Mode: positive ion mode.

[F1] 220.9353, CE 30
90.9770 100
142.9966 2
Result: Reads as inorganic or metal-containing ion. Confidence 0.65. RT = 10 s

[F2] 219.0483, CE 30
219.0484 100 precursor
141.0010 94 C6H5O2S+ (*S(=O)(=O)c1ccccc1)
95.0495 67 C6H7O+ (C6H4OS lost)
105.0452 22
77.0390 8 C6H5+ phenyl
200.9711 4
81.0343 2
195.0509 2
Result: Likely Diphenylsulfone, O=S(=O)(c1ccccc1)c1ccccc1 (C12H10O2S, [M+H]+). Class: Benzene and substituted derivatives. Confidence 0.89. RT = 22 s.
Chance of each structure for C12H10O2S [M+H]+: Diphenylsulfone, O=S(=O)(c1ccccc1)c1ccccc1: 89% | other: 11%

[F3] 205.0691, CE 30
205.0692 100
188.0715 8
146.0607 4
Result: Tentative composition C6H14NaO6+. RT = 23 s

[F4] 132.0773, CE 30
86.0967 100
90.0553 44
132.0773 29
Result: Composition C4H10N3O2+; not identified further. Much of the strong signal is not assigned to this ion. The spectrum may be mixed. RT = 24 s

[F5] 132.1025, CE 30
86.0968 100 C5H12N+ (CH2O2 lost)
90.0554 14 C3H8NO2+ (C3H6 lost)
132.1024 6 precursor
Result: [M+H]+ of C6H13NO2; a weak lead is Leucine, CC(C)CC(N)C(=O)O or something close to it. Class: Carboxylic acids and derivatives. Confidence 0.55. RT = 26 s.
Chance of each structure for C6H13NO2 [M+H]+: Leucine, CC(C)CC(N)C(=O)O: 55% | Isoleucine, CCC(C)C(N)C(=O)O: 6% | other: 39%

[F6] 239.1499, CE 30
89.0600 100 C4H9O2+ (*CCOCCO)
144.0813 59
133.0864 44 C6H13O3+ (*CCOCCOCCO)
239.1474 14 precursor
177.1124 7 C8H17O4+ (*CCOCCOCCOCCO)
151.0970 4
195.1234 2
Result: Likely pentaethylene glycol, OCCOCCOCCOCCOCCO (C10H22O6, [M+H]+). Class: Organooxygen compounds. Confidence 0.87. RT = 26 s.
Chance of each structure for C10H22O6 [M+H]+: pentaethylene glycol, OCCOCCOCCOCCOCCO: 87% | other: 13%

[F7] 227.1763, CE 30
100.1124 100 C6H14N+ (C6H9NO2 lost)
227.1763 59 precursor
209.1657 29 C12H21N2O+ (H2O lost)
83.0858 4 C6H11+ (C6H12N2O2 lost)
90.9770 3
210.1860 3
Result: [M+H]+ of C12H22N2O2; best candidate, uncertain: 1,8-diazacyclotetradecane-2,7-dione, O=C1CCCCC(=O)NCCCCCCN1. Confidence 0.65. RT = 26 s.
Chance of each structure for C12H22N2O2 [M+H]+: 1,8-diazacyclotetradecane-2,7-dione, O=C1CCCCC(=O)NCCCCCCN1: 65% | other: 35%

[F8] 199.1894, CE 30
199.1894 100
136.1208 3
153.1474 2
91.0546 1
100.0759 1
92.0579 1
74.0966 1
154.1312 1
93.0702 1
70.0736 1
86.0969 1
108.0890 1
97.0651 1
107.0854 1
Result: Mass differences fit C2H7N to 154.1312, C2H6O to 153.1474. Low-mass fragments fit 74.0966 C4H12N+. No confident formula. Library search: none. RT = 28 s

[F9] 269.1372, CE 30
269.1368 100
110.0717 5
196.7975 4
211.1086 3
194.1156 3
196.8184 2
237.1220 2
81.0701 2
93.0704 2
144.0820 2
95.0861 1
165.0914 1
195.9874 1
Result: Low-mass fragments fit 110.0717 C5H8N3+, 95.0861 C7H11+, 93.0704 C7H9+, 81.0701 C6H9+. No confident formula. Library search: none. RT = 28 s

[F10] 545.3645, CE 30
464.2849 100 C26H42NO4S+ (C2H11NO2 lost)
545.3622 14 precursor
126.0224 12 C2H8NO3S+
339.2700 9
215.1805 5 C16H23+
201.1645 5 C15H21+
527.3563 5
208.0644 4 C7H14NO4S+
482.2963 4
207.1140 4
321.2589 4
226.1192 3
175.1486 3
161.1337 2
Result: [M+NH4]+ of C28H49NO6S; a weak lead is CCOC1CCC2(C)C(C1)CC(O)C1C2CCC2(C)C(C(C)CCC(=O)NCCS(=O)(=O)O)CCC12 or something close to it. Class: Steroids and steroid derivatives. Confidence 0.51. RT = 29 s.
Chance of each structure for C28H49NO6S [M+NH4]+: CCOC1CCC2(C)C(C1)CC(O)C1C2CCC2(C)C(C(C)CCC(=O)NCCS(=O)(=O)O)CCC12: 38% | CCOC1CC2CC(O)CCC2(C)C2CCC3(C)C(C(C)CCC(=O)NCCS(=O)(=O)O)CCC3C12: 25% | COC1CCC2(C)C(C1)CC(OC)C1C2CCC2(C)C(C(C)CCC(=O)NCCS(=O)(=O)O)CCC12: 8% | other: 29%

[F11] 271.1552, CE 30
109.1016 100 C8H13+ (C6H10O5 lost)
271.1550 73 precursor
173.1180 47 C9H17O3+ (C5H6O2 lost)
155.1073 14 C9H15O2+ (C5H8O3 lost)
81.0701 7 C6H9+ (C8H14O5 lost)
119.0858 7 C9H11+ (C5H12O5 lost)
226.1809 7
95.0860 7 C7H11+ (C7H12O5 lost)
83.0859 7 C6H11+ (C8H12O5 lost)
137.0966 5 C9H13O+ (C5H10O4 lost)
111.0808 4 C7H11O+ (C7H12O4 lost)
254.2128 4
91.0544 4
93.0702 3
85.0648 3
71.0492 3
Result: Likely formula C14H22O5 ([M+H]+, ion C14H23O5+). Class: Fatty Acyls. Confidence 0.77. RT = 29 s

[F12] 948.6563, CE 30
412.2860 100 C26H38NO3+
466.3179 58 C26H44NO6+
430.2967 55 C26H40NO4+
337.2537 32 C24H33O+
448.3072 27 C26H42NO5+
319.2432 12 C24H31+
227.1441 4 C16H19O+
158.0816 4
209.1333 4
76.0396 3
213.1648 3
931.6311 2
Result: [2M+NH4]+ of C26H43NO6; best candidate, uncertain: glycocholic acid, CC(CCC(=O)NCC(=O)O)C1CCC2C3C(O)CC4CC(O)CCC4(C)C3CC(O)C12C. Class: Steroids and steroid derivatives. This ion alone may not settle the call. Confidence 0.68. RT = 31 s

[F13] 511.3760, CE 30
412.2862 100 C26H38NO3+ (C2H13NO3 lost)
430.2967 41 C26H40NO4+ (C2H11NO2 lost)
337.2538 37
319.2434 16
448.3065 14 C26H42NO5+ (C2H9NO lost)
466.3183 11 C26H44NO6+ (C2H7N lost)
76.0395 7 C2H6NO2+
209.1334 6 C16H17+
227.1446 6 C16H19O+
158.0815 6 C7H12NO3+
213.1639 5 C16H21+
199.1487 3
511.3738 3 precursor
227.1810 3
196.9772 3
Result: Likely formula C28H47NO6 ([M+NH4]+, ion C28H51N2O6+). Class: Steroids and steroid derivatives. Confidence 0.84. RT = 31 s.
Chance of each structure for C28H47NO6 [M+NH4]+: CCOC(=O)CNC(=O)CCC(C)C1CCC2C3C(O)CC4CC(O)CCC4(C)C3CC(O)C12C: 30% | other: 70%

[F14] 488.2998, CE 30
488.2999 100 precursor
413.2675 7 C24H38NaO4+ (C2H5NO2 lost)
470.2895 7 C26H41NNaO5+ (H2O lost)
122.0691 1
198.1839 1
452.2776 1
122.0802 1
Result: Likely glycocholic acid, CC(CCC(=O)NCC(=O)O)C1CCC2C3C(O)CC4CC(O)CCC4(C)C3CC(O)C12C or a close isomer (C26H43NO6, [M+Na]+). Class: Steroids and steroid derivatives. Confidence 0.78. RT = 31 s.
Chance of each structure for C26H43NO6 [M+Na]+: glycocholic acid, CC(CCC(=O)NCC(=O)O)C1CCC2C3C(O)CC4CC(O)CCC4(C)C3CC(O)C12C: 37% | CC(CCC(=O)NCC(=O)O)C1CCC2C3CC(O)C4CC(O)CCC4(C)C3CC(O)C12C: 11% | CC(CCC(=O)NCC(=O)O)C1CCC2C3(O)CCC4CC(O)CCC4(C)C3CC(O)C12C: 5% | other: 47%

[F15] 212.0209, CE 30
212.0206 100 precursor
194.0100 57 C9H8NS2+ (H2O lost)
167.9943 51 C7H6NS2+ (C2H4O lost)
141.0011 6
165.9782 5 C7H4NS2+ (C2H6O lost)
95.0494 3 C6H7O+ (C3H3NS2 lost)
70.0653 2
194.0306 1
Result: Likely 2-(1,3-benzothiazol-2-ylsulfanyl)ethanol, OCCSc1nc2ccccc2s1 (C9H9NOS2, [M+H]+). Class: Benzothiazoles. Confidence 0.79. RT = 34 s.
Chance of each structure for C9H9NOS2 [M+H]+: 2-(1,3-benzothiazol-2-ylsulfanyl)ethanol, OCCSc1nc2ccccc2s1: 79% | other: 21%

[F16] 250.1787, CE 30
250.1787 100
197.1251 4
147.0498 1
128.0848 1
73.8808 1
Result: Composition C13H25NNaO2+; not identified further. This ion alone may not settle the call. RT = 34 s

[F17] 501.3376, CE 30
466.3000 100 C26H44NO4S+ (H2O + NH3 lost)
126.0224 32 C2H8NO3S+
341.2857 19 C24H37O+ (C2H12N2O4S lost)
323.2755 10 C24H35+ (C2H14N2O5S lost)
465.2855 7
149.1334 3
Result: Likely Taurolithocholic acid, CC(CCC(=O)NCCS(=O)(=O)O)C1CCC2C3CCC4CC(O)CCC4(C)C3CCC12C (C26H45NO5S, [M+NH4]+). Class: Steroids and steroid derivatives. Confidence 0.75. RT = 34 s.
Chance of each structure for C26H45NO5S [M+NH4]+: Taurolithocholic acid, CC(CCC(=O)NCCS(=O)(=O)O)C1CCC2C3CCC4CC(O)CCC4(C)C3CCC12C: 75% | other: 25%

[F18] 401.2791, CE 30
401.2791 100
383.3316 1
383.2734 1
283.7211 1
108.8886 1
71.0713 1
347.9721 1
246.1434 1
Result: Composition C22H38N2NaO3+; not identified further. This ion alone may not settle the call. RT = 35 s

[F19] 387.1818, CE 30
105.0703 100 C8H9+
121.0652 4 C8H9O+
Result: [M+H]+ of C22H26O6; best candidate, uncertain: Cc1ccc(C2OC3COC(c4ccc(C)cc4)OC3C(C(O)CO)O2)cc1. Confidence 0.66. RT = 35 s.
Chance of each structure for C22H26O6 [M+H]+: Cc1ccc(C2OC3COC(c4ccc(C)cc4)OC3C(C(O)CO)O2)cc1: 66% | Cc1ccccc1C1OC2COC(c3ccccc3C)OC2C(C(O)CO)O1: 3% | other: 31%

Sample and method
MS platform: Thermo Q Exactive Plus Orbitrap
Method: CSH, positive mode
Run type: pooled QC
Sample: material: Jejunum
Study: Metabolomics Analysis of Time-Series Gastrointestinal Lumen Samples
